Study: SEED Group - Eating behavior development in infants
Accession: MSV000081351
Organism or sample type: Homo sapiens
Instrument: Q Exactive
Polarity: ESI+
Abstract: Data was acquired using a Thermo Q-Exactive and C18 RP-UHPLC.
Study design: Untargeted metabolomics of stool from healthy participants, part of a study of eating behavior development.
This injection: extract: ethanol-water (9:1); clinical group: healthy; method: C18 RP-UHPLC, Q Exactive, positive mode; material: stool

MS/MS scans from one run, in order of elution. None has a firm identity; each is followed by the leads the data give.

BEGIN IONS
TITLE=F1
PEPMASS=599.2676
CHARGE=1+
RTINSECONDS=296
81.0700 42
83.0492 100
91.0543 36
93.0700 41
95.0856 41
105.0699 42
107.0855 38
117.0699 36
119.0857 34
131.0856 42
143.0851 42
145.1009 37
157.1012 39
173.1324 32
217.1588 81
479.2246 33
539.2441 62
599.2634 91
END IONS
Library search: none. No confident formula. Low-mass fragments fit 173.1324 C13H17+, 157.1012 C12H13+, 145.1009 C11H13+, 143.0851 C11H11+, 131.0856 C10H11+, 119.0857 C9H11+, 117.0699 C9H9+, 107.0855 C8H11+, 105.0699 C8H9+, 95.0856 C7H11+, 93.0700 C7H9+, 91.0543 C7H7+, 83.0492 C5H7O+, 81.0700 C6H9+.

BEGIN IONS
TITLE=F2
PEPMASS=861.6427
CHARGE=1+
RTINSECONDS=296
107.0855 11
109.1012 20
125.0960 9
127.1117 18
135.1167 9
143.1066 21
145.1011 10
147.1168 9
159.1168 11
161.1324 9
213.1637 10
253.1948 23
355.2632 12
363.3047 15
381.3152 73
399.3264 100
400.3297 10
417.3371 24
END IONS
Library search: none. No confident formula. Low-mass fragments fit 161.1324 C12H17+, 159.1168 C12H15+, 147.1168 C11H15+, 145.1011 C11H13+, 143.1066 C8H15O2+, 135.1167 C10H15+, 127.1117 C8H15O+, 125.0960 C8H13O+, 109.1012 C8H13+, 107.0855 C8H11+.

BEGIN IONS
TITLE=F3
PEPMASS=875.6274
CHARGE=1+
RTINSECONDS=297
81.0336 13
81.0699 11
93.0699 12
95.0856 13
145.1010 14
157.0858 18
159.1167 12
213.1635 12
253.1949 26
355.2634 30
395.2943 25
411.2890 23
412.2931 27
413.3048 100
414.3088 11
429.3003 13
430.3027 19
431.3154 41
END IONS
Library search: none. No confident formula. Low-mass fragments fit 159.1167 C12H15+, 157.0858 C8H13O3+, 145.1010 C11H13+, 95.0856 C7H11+, 93.0699 C7H9+, 81.0699 C6H9+, 81.0336 C5H5O+.

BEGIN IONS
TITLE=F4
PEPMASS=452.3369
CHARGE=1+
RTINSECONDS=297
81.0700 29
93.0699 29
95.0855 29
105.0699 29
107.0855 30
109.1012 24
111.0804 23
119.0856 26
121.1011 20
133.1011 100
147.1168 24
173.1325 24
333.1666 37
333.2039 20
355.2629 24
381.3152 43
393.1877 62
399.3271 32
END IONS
Tentative composition C26H46NO5+. (p = 0.63).
Assigned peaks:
81.0700 = C6H9+
93.0699 = C7H9+
95.0855 = C7H11+
105.0699 = C8H9+
107.0855 = C8H11+
109.1012 = C8H13+
111.0804 = C7H11O+
119.0856 = C9H11+
121.1011 = C9H13+
133.1011 = C10H13+
147.1168 = C11H15+
173.1325 = C13H17+
355.2629 = C24H35O2+ loss of C2H11NO3

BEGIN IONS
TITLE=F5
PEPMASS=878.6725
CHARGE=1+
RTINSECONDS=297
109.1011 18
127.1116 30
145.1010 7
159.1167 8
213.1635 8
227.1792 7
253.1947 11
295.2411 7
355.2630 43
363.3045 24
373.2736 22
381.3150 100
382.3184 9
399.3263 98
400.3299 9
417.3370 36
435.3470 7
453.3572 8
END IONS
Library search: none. No confident formula. Low-mass fragments fit 159.1167 C12H15+, 145.1010 C11H13+, 127.1116 C8H15O+, 109.1011 C8H13+.

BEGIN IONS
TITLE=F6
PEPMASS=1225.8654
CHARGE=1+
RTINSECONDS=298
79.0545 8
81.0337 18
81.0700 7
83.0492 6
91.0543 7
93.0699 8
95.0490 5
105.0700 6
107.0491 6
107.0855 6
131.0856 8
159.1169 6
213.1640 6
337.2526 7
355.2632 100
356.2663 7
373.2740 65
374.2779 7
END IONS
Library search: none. No confident formula. Low-mass fragments fit 159.1169 C12H15+, 131.0856 C10H11+, 107.0855 C8H11+, 107.0491 C7H7O+, 105.0700 C8H9+, 95.0490 C6H7O+, 93.0699 C7H9+, 91.0543 C7H7+, 83.0492 C5H7O+, 81.0700 C6H9+, 81.0337 C5H5O+, 79.0545 C6H7+.

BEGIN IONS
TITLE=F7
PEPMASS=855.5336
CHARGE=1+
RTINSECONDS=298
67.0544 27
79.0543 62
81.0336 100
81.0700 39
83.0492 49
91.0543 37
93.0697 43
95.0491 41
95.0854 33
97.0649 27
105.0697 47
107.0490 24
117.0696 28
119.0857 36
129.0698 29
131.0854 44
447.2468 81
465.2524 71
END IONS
Tentative composition C48H80KO10+. Another ion of the same compound would help confirm this. (p = 0.89).
Assigned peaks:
67.0544 = C5H7+
79.0543 = C6H7+
81.0336 = C5H5O+
81.0700 = C6H9+
83.0492 = C5H7O+
91.0543 = C7H7+
93.0697 = C7H9+
95.0491 = C6H7O+
95.0854 = C7H11+
97.0649 = C6H9O+
105.0697 = C8H9+
107.0490 = C7H7O+
117.0696 = C9H9+
119.0857 = C9H11+
129.0698 = C10H9+
131.0854 = C10H11+

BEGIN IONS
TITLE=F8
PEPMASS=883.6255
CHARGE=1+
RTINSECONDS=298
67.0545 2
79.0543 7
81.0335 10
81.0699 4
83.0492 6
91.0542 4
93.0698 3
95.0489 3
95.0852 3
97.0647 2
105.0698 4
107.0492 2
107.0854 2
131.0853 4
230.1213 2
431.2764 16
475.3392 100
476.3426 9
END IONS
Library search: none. No confident formula. Low-mass fragments fit 83.0492 C5H7O+, 81.0335 C5H5O+, 79.0543 C6H7+.

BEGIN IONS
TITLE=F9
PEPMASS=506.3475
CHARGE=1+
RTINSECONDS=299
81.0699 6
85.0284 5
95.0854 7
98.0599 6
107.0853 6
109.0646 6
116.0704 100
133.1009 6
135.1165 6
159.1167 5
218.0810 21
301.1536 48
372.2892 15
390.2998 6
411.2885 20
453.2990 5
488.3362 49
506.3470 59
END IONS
Tentative composition C29H48NO6+. (p = 0.70).
Assigned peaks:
81.0699 = C6H9+
85.0284 = C4H5O2+
95.0854 = C7H11+
98.0599 = C5H8NO+
107.0853 = C8H11+
109.0646 = C7H9O+
116.0704 = C5H10NO2+
133.1009 = C10H13+
135.1165 = C10H15+
159.1167 = C12H15+
218.0810 = C12H12NO3+
372.2892 = C24H38NO2+ loss of C5H10O4
390.2998 = C24H40NO3+ loss of C5H8O3
411.2885 = C27H39O3+ loss of C2H9NO3
453.2990 = C29H41O4+ loss of 2 H2O + NH3
488.3362 = C29H46NO5+ loss of H2O
506.3470 = precursor

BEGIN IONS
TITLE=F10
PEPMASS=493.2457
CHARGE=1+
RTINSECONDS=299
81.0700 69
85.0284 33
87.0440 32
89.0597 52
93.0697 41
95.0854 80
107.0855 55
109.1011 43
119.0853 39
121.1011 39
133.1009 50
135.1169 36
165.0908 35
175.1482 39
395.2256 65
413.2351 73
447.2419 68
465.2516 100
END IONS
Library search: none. Candidate ion formulas, none certain: C25H38N2O6P+ (100% of fragment height). Neutral losses: CO to 465.2516, CH2O2 to 447.2419. Low-mass fragments fit 135.1169 C10H15+, 133.1009 C10H13+, 121.1011 C9H13+, 119.0853 C9H11+, 109.1011 C8H13+, 107.0855 C8H11+, 95.0854 C7H11+, 93.0697 C7H9+, 89.0597 C4H9O2+, 87.0440 C4H7O2+, 85.0284 C4H5O2+, 81.0700 C6H9+.

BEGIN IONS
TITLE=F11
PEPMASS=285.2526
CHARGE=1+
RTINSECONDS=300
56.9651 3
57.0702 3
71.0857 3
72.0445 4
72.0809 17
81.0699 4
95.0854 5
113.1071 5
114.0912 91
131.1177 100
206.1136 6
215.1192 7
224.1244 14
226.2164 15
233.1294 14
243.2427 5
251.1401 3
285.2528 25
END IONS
Likely formula C16H32N2O2 ([M+H]+, ion C16H33N2O2+). (p = 0.88).
Candidates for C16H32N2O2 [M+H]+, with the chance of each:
CCCCCCCCCC(=O)NCCCCNC(C)=O (in silico): 20%
not listed: 80%
Assigned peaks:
72.0809 = C4H10N+
95.0854 = C7H11+ loss of C9H22N2O2
113.1071 = C6H13N2+ loss of C10H20O2
114.0912 = C6H12NO+ loss of C10H21NO
131.1177 = C6H15N2O+ loss of C10H18O
226.2164 = C14H28NO+ loss of C2H5NO
243.2427 = C14H31N2O+ loss of C2H2O
285.2528 = precursor

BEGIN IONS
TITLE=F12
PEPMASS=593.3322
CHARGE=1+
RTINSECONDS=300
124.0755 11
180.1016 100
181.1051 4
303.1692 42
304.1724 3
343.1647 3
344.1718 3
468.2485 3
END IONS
Likely Urobilinogen, CCC1=C(C)C(Cc2[nH]c(Cc3[nH]c(CC4NC(=O)C(C)=C4CC)c(C)c3CCC(=O)O)c(CCC(=O)O)c2C)NC1=O (C33H44N4O6, [M+H]+). Likely class: Tetrapyrroles and derivatives. (p = 0.70).
Candidates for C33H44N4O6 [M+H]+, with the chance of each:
Urobilinogen, CCC1=C(C)C(Cc2[nH]c(Cc3[nH]c(CC4NC(=O)C(C)=C4CC)c(C)c3CCC(=O)O)c(CCC(=O)O)c2C)NC1=O: 70%
CCC1=C(C)C(Cc2[nH]c(Cc3[nH]c(CC4NC(=O)C(CC)=C4C)c(C)c3CCC(=O)O)c(CCC(=O)O)c2C)NC1=O: 6%
not listed: 24%
Assigned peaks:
124.0755 = C7H10NO+
180.1016 = C10H14NO2+
303.1692 = C17H23N2O3+

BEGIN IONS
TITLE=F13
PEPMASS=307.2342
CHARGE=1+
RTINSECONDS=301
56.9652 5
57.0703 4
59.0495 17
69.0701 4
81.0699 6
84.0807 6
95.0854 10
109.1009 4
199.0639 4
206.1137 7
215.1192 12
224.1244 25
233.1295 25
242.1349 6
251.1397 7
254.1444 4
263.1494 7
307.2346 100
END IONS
Tentative composition C16H32N2NaO2+. Another ion of the same compound would help confirm this.

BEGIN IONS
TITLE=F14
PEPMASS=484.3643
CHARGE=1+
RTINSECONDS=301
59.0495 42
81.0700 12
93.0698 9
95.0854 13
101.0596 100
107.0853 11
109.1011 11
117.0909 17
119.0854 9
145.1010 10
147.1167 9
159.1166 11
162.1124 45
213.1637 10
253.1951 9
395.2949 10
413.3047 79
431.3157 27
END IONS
The ion is C27H50NO6+. Likely class: Steroids and steroid derivatives. A better scan would help confirm this. (p = 0.90).
Assigned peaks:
59.0495 = C3H7O+
81.0700 = C6H9+
93.0698 = C7H9+
95.0854 = C7H11+
101.0596 = C5H9O2+
107.0853 = C8H11+
109.1011 = C8H13+
117.0909 = C6H13O2+
119.0854 = C9H11+
145.1010 = C11H13+
147.1167 = C11H15+
159.1166 = C12H15+
162.1124 = C7H16NO3+
213.1637 = C16H21+
253.1951 = C19H25+
395.2949 = C27H39O2+ loss of H11NO4
413.3047 = C27H41O3+ loss of H9NO3
431.3157 = C27H43O4+ loss of 2 H2O + NH3

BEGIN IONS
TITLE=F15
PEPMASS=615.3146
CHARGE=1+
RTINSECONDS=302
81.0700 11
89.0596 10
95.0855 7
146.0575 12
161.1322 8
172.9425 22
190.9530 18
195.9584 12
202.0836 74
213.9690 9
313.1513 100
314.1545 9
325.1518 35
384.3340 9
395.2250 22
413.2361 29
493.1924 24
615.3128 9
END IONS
Tentatively Urobilinogen, CCC1=C(C)C(Cc2[nH]c(Cc3[nH]c(CC4NC(=O)C(C)=C4CC)c(C)c3CCC(=O)O)c(CCC(=O)O)c2C)NC1=O (C33H44N4O6, [M+Na]+). Likely class: Tetrapyrroles and derivatives. (p = 0.57).
Candidates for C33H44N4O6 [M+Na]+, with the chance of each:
Urobilinogen, CCC1=C(C)C(Cc2[nH]c(Cc3[nH]c(CC4NC(=O)C(C)=C4CC)c(C)c3CCC(=O)O)c(CCC(=O)O)c2C)NC1=O: 57%
CCC1=C(C)C(Cc2[nH]c(Cc3[nH]c(CC4NC(=O)C(CC)=C4C)c(C)c3CCC(=O)O)c(CCC(=O)O)c2C)NC1=O: 7%
not listed: 36%
Assigned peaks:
81.0700 = C6H9+
95.0855 = C7H11+
146.0575 = C7H9NNaO+
161.1322 = C12H17+
202.0836 = C10H13NNaO2+
395.2250 = C17H32N4NaO5+
413.2361 = C17H34N4NaO6+
615.3128 = precursor

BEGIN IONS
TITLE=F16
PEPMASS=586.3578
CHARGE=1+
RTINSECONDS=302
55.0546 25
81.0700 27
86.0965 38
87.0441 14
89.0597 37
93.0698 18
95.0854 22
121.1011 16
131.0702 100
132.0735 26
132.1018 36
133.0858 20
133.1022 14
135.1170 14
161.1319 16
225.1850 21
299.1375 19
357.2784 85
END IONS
Tentative composition C30H52NO10+. A better scan would help confirm this. (p = 0.77).
Assigned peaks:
55.0546 = C4H7+
81.0700 = C6H9+
87.0441 = C4H7O2+
89.0597 = C4H9O2+
93.0698 = C7H9+
95.0854 = C7H11+
121.1011 = C9H13+
131.0702 = C6H11O3+
133.0858 = C6H13O3+
135.1170 = C10H15+
161.1319 = C12H17+
225.1850 = C14H25O2+
357.2784 = C24H37O2+

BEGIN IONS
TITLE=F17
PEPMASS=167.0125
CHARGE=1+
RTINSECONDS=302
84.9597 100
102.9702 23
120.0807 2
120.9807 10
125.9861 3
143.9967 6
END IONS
Reads as inorganic or metal-containing ion. (p = 0.80)

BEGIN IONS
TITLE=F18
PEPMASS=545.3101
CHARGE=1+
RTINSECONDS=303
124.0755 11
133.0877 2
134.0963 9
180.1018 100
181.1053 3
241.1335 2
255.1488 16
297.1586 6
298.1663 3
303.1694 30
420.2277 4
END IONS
Likely formula C32H40N4O4 ([M+H]+, ion C32H41N4O4+). (p = 0.71).
Assigned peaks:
124.0755 = C7H10NO+
134.0963 = C9H12N+
180.1018 = C10H14NO2+
255.1488 = C16H19N2O+
297.1586 = C18H21N2O2+
303.1694 = C17H23N2O3+

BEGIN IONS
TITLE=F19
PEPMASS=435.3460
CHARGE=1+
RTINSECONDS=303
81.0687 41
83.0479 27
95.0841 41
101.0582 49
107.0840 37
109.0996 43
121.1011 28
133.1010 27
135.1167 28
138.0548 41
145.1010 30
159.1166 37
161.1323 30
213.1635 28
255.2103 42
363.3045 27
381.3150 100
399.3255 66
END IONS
Likely Latimerol, CC(CCCC(CO)CO)C1CCC2C3C(O)CC4CC(O)CCC4(C)C3CC(O)C12C or a close isomer (C27H48O5, [M+H-H2O]+). (p = 0.82).
Assigned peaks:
121.1011 = C9H13+
133.1010 = C10H13+
135.1167 = C10H15+
145.1010 = C11H13+
159.1166 = C12H15+
161.1323 = C12H17+
213.1635 = C16H21+
363.3045 = C27H39+ loss of H8O4
381.3150 = C27H41O+ loss of 3 H2O
399.3255 = C27H43O2+ loss of 2 H2O

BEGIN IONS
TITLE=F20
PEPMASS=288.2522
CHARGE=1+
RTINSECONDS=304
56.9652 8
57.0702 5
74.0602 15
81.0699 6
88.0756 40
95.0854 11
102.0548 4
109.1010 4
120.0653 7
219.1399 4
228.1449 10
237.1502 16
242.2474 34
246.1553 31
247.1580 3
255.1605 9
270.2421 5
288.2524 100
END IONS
Likely formula C16H33NO3 ([M+H]+, ion C16H34NO3+). Likely class: Carboxylic acids and derivatives. (p = 0.88).
Candidates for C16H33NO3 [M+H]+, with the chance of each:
2-[dodecyl(2-hydroxyethyl)amino]acetic acid, CCCCCCCCCCCCN(CCO)CC(=O)O: 25%
not listed: 75%
Assigned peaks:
57.0702 = C4H9+
74.0602 = C3H8NO+
81.0699 = C6H9+
88.0756 = C4H10NO+
95.0854 = C7H11+ loss of C9H23NO3
102.0548 = C4H8NO2+ loss of C12H26O
109.1010 = C8H13+ loss of C8H21NO3
120.0653 = C4H10NO3+ loss of C12H24
242.2474 = C15H32NO+ loss of CH2O2
270.2421 = C16H32NO2+ loss of H2O
288.2524 = precursor

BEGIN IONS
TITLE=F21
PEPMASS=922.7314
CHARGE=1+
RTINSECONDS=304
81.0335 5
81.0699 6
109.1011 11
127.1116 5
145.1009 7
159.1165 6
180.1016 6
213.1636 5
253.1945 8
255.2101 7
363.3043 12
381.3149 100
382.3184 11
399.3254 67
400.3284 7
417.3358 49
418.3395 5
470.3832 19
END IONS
Likely 5beta-cholestane-3alpha,7alpha,12alpha,24,26-pentol, CC(CO)C(O)CCC(C)C1CCC2C3C(O)CC4CC(O)CCC4(C)C3CC(O)C12C or a close isomer (C27H48O5, [2M+NH4]+). Likely class: Steroids and steroid derivatives. Another ion of the same compound would help confirm this. (p = 0.70).
Assigned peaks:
81.0335 = C5H5O+
81.0699 = C6H9+
109.1011 = C8H13+
127.1116 = C8H15O+
145.1009 = C11H13+
159.1165 = C12H15+
180.1016 = C10H14NO2+
213.1636 = C16H21+
253.1945 = C19H25+
255.2101 = C19H27+
363.3043 = C27H39+
381.3149 = C27H41O+
399.3254 = C27H43O2+
417.3358 = C27H45O3+
470.3832 = C27H52NO5+

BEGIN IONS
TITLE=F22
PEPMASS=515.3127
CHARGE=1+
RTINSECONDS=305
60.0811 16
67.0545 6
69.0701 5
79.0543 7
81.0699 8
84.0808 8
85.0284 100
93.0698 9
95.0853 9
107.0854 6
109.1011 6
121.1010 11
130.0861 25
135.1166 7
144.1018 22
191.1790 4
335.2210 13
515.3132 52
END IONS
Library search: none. Candidate ion formulas, none certain: C26H47N2O6S+ (100% of fragment height). Low-mass fragments fit 144.1018 C7H14NO2+, 135.1166 C10H15+, 130.0861 C6H12NO2+, 121.1010 C9H13+, 109.1011 C8H13+, 107.0854 C8H11+, 95.0853 C7H11+, 93.0698 C7H9+, 85.0284 C4H5O2+, 84.0808 C5H10N+, 81.0699 C6H9+, 79.0543 C6H7+, 67.0545 C5H7+, 60.0811 C3H10N+.

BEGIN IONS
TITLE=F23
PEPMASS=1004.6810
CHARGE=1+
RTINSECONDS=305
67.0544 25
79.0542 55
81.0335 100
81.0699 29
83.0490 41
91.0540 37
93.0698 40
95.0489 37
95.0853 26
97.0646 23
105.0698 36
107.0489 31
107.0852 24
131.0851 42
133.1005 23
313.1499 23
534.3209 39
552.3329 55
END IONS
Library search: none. No confident formula. Low-mass fragments fit 133.1005 C10H13+, 131.0851 C10H11+, 107.0852 C8H11+, 107.0489 C7H7O+, 105.0698 C8H9+, 97.0646 C6H9O+, 95.0853 C7H11+, 95.0489 C6H7O+, 93.0698 C7H9+, 91.0540 C7H7+, 83.0490 C5H7O+, 81.0699 C6H9+, 81.0335 C5H5O+, 79.0542 C6H7+, 67.0544 C5H7+.

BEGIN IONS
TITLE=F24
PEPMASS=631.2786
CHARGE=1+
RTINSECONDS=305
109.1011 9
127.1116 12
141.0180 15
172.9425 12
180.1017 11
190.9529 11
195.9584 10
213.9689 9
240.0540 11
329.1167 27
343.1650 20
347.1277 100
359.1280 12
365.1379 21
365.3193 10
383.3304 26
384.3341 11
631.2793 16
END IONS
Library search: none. No confident formula. Low-mass fragments fit 127.1116 C8H15O+, 109.1011 C8H13+.

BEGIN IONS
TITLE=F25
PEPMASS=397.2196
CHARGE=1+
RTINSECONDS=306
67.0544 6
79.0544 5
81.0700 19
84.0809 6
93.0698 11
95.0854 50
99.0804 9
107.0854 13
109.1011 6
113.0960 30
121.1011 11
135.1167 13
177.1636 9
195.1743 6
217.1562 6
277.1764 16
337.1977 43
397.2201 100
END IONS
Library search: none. No confident formula. Neutral losses: C2H4O2 to 337.1977, C6H12O6 to 217.1562. Low-mass fragments fit 135.1167 C10H15+, 121.1011 C9H13+, 113.0960 C7H13O+, 109.1011 C8H13+, 107.0854 C8H11+, 99.0804 C6H11O+, 95.0854 C7H11+, 93.0698 C7H9+, 84.0809 C5H10N+, 81.0700 C6H9+, 79.0544 C6H7+, 67.0544 C5H7+.
